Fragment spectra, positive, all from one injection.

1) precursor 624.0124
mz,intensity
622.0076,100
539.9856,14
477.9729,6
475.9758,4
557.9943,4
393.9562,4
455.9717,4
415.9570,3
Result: Likely inorganic or metal-containing ion. Estimated probability 0.80. It comes off at 807 s.

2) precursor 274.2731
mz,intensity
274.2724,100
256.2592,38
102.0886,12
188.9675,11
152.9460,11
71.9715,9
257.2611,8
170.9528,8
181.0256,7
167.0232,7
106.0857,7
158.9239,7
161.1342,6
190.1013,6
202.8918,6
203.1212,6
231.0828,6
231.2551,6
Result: Tentative composition C16H36NO2+. It comes off at 246 s.

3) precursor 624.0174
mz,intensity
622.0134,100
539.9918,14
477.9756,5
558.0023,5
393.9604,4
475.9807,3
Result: Likely inorganic or metal-containing ion. Estimated probability 0.80. It comes off at 743 s.

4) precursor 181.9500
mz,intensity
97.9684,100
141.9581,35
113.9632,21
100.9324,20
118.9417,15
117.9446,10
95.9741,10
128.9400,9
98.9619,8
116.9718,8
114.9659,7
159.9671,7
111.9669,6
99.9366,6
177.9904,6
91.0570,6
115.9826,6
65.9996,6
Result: Likely inorganic or metal-containing ion. Estimated probability 0.80. It comes off at 989 s.

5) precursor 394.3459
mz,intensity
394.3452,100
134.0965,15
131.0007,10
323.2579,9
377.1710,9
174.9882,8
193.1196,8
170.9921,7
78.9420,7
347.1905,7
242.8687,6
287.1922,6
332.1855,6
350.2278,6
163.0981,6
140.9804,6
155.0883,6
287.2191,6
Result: Tentative composition C28H44N+. This spectrum alone may not be enough to confirm it. It comes off at 707 s.

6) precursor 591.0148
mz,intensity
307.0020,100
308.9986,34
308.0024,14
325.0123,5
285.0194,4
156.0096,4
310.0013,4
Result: Ion formula C20H18Cl2N8NaO4S2+; adduct and structure open. It comes off at 165 s.

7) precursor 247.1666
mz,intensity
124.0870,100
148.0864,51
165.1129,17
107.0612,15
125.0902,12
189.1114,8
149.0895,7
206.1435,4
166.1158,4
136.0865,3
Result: Tentative composition C12H19N6+. Estimated probability 0.74. It comes off at 972 s.
Peak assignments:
107.0612 = C6H7N2+
124.0870 = C6H10N3+
148.0864 = C8H10N3+ loss of C4H9N3
165.1129 = C8H13N4+ loss of C4H6N2
189.1114 = C10H13N4+ loss of C2H6N2

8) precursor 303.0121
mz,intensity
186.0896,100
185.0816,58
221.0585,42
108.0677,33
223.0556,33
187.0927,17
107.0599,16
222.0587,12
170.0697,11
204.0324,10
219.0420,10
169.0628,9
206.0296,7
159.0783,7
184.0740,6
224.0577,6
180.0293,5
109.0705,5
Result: Neutral losses: SO3 to 223.0556. It comes off at 45 s.

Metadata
Organism or sample type: Homo sapiens
Acquired on: maXis
This injection: blank or medium control
Clinical group: inflammatory bowel disease
Method: C18 LC-MS/MS, positive mode, maXis
Material: stool
Data set: IBD Biobank Stool Samples - C18-LC-MS/MS Positive Polarity
Tags: Human, IBD, Stool
